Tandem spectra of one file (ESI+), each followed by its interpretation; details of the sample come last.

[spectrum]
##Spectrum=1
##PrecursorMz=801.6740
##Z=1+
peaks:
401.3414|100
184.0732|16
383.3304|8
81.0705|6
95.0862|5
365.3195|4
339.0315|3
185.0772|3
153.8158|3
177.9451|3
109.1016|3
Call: Ion formula probably C54H89O4+. This ion alone may not settle the call. Retention 2.2 min. Energy setting: 30.

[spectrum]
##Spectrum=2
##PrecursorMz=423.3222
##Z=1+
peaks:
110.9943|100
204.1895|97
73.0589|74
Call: Ion formula probably C27H44NaO2+. This ion alone may not settle the call. Much of the strong signal is not assigned to this ion. Retention 2.2 min. Energy setting: 30.

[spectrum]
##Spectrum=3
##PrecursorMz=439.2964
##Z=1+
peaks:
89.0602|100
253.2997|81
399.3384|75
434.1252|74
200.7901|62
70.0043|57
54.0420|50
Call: Ion formula C27H44KO2+; adduct and structure open. This ion alone may not settle the call. Much of the strong signal is not assigned to this ion. Retention 2.2 min. Energy setting: 30.

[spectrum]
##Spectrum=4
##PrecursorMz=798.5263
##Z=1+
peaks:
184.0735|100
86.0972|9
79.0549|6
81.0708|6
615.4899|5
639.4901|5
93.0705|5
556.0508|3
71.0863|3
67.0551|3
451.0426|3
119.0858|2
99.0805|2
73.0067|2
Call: A weak lead: PS 37:4, C43H76NO10P, [M+H]+. Retention 2.2 min. Energy setting: 30.
Annotated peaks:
- m/z 79.0549 C6H7+
- m/z 81.0708 C6H9+
- m/z 86.0972 C5H12N+
- m/z 93.0705 C7H9+
- m/z 184.0735 C5H15NO4P+

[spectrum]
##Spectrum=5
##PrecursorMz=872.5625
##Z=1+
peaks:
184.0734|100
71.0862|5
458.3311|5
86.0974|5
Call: Ion formula probably C46H83NO12P+. Retention 2.2 min. Energy setting: 30.
Annotated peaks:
- m/z 71.0862 C5H11+
- m/z 86.0974 C5H12N+
- m/z 184.0734 C5H15NO4P+
- m/z 458.3311 C28H44NO4+

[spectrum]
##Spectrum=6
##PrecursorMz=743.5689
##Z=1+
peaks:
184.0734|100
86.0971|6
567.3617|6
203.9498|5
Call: Ion formula probably C41H80N2O7P+. Retention 2.2 min. Energy setting: 30.
Annotated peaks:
- m/z 86.0971 C5H12N+
- m/z 184.0734 C5H15NO4P+

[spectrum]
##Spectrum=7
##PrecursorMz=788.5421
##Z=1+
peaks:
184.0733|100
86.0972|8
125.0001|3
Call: Probably PS 36:2, C42H78NO10P, as [M+H]+. Retention 2.2 min. Energy setting: 30.
Annotated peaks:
- m/z 86.0972 C5H12N+
- m/z 184.0733 C5H15NO4P+

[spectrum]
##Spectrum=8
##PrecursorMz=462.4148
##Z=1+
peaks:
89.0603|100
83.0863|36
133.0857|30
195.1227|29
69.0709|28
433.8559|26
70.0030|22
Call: [M+NH4]+ of C26H52O5; a weak lead is 2-[2-[2-(2-octadec-9-enoxyethoxy)ethoxy]ethoxy]ethanol, CCCCCCCCC=CCCCCCCCCOCCOCCOCCOCCO or something close to it. Class: Organooxygen compounds. Retention 2.2 min. Energy setting: 30.
Annotated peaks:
- m/z 69.0709 C5H9+
- m/z 83.0863 C6H11+
- m/z 195.1227 C8H19O5+
Possible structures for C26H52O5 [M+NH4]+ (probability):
- 2-[2-[2-(2-octadec-9-enoxyethoxy)ethoxy]ethoxy]ethanol, CCCCCCCCC=CCCCCCCCCOCCOCCOCCOCCO, p=0.56
- other, p=0.44

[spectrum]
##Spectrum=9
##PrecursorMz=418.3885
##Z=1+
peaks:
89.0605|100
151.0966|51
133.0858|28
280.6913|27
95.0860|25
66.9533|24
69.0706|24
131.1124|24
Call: A weak lead: MG 21:0, C24H48O4, [M+NH4]+. Retention 2.2 min. Energy setting: 30.
Annotated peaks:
- m/z 69.0706 C5H9+
- m/z 95.0860 C7H11+
- m/z 151.0966 C6H15O4+

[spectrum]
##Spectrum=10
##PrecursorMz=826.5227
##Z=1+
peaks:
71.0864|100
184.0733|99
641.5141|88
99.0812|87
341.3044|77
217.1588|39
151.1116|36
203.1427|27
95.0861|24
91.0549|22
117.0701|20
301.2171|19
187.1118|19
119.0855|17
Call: Probably PS 38:5;O, C44H76NO11P, as [M+H]+. Retention 2.2 min. Energy setting: 30.
Annotated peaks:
- m/z 71.0864 C5H11+
- m/z 91.0549 C7H7+
- m/z 95.0861 C7H11+
- m/z 99.0812 C6H11O+
- m/z 117.0701 C9H9+
- m/z 119.0855 C9H11+
- m/z 151.1116 C10H15O+
- m/z 184.0733 C5H15NO4P+
- m/z 187.1118 C13H15O+
- m/z 217.1588 C15H21O+
- m/z 301.2171 C20H29O2+

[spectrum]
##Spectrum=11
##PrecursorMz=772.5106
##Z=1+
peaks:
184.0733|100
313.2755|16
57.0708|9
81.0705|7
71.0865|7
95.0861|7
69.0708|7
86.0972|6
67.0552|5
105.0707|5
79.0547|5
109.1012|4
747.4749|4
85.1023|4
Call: A weak lead: PE 36:4;O2, C41H74NO10P, [M+H]+. Retention 2.2 min. Energy setting: 30.
Annotated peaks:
- m/z 57.0708 C4H9+
- m/z 67.0552 C5H7+
- m/z 69.0708 C5H9+
- m/z 71.0865 C5H11+
- m/z 79.0547 C6H7+
- m/z 81.0705 C6H9+
- m/z 86.0972 C5H12N+
- m/z 95.0861 C7H11+
- m/z 105.0707 C8H9+
- m/z 109.1012 C8H13+
- m/z 184.0733 C5H15NO4P+
- m/z 313.2755 C19H37O3+

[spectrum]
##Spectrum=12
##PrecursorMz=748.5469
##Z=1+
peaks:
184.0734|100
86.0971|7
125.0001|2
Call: Probably PC 32:1;O, C40H78NO9P, as [M+H]+. Retention 2.2 min. Energy setting: 30.
Annotated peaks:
- m/z 86.0971 C5H12N+
- m/z 184.0734 C5H15NO4P+

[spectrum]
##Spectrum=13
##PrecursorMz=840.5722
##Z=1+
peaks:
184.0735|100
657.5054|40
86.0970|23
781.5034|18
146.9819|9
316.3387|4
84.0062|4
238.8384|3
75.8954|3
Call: Ion formula probably C44H84NNaO10P+. Class: Glycerophospholipids. This ion alone may not settle the call. Retention 2.2 min. Energy setting: 30.
Annotated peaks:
- m/z 86.0970 C5H12N+
- m/z 146.9819 C2H5NaO4P+
- m/z 657.5054 C41H70O4P+
- m/z 781.5034 C41H75NaO10P+ (loss of C3H9N)

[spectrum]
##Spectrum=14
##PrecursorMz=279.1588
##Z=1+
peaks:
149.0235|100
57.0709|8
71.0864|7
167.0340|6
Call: [M+H]+ of C16H22O4; a weak lead is MEHP, CCCCC(CC)COC(=O)c1ccccc1C(=O)O or something close to it. Class: Benzene and substituted derivatives. Retention 2.2 min. Energy setting: 30.
Annotated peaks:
- m/z 57.0709 C4H9+
- m/z 71.0864 C5H11+
- m/z 149.0235 C8H5O3+
- m/z 167.0340 C8H7O4+
Possible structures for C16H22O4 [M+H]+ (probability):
- MEHP, CCCCC(CC)COC(=O)c1ccccc1C(=O)O, p=0.50
- Octyl hydrogen phthalate, CCCCCCCCOC(=O)c1ccccc1C(=O)O, p=0.04
- other, p=0.46

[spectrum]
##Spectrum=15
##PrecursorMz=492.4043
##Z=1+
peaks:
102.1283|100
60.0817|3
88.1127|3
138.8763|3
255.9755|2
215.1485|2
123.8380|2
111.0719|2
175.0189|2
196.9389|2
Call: Ion formula probably C30H54NO4+. This scan alone may not settle the call. Retention 2.3 min. Energy setting: 30.
Annotated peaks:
- m/z 102.1283 C6H16N+

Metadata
Source: Homo sapiens
MS platform: Thermo Q Exactive Orbitrap
Run details: method: reversed-phase C18, positive mode; clinical group: MSUD after liver transplant; extract: methanol; material: whole blood; chromatography: Reversed phase; Phenomenex Kinetex C18 (30 x 2.1mm,1.7um); sample source: Whole blood
Data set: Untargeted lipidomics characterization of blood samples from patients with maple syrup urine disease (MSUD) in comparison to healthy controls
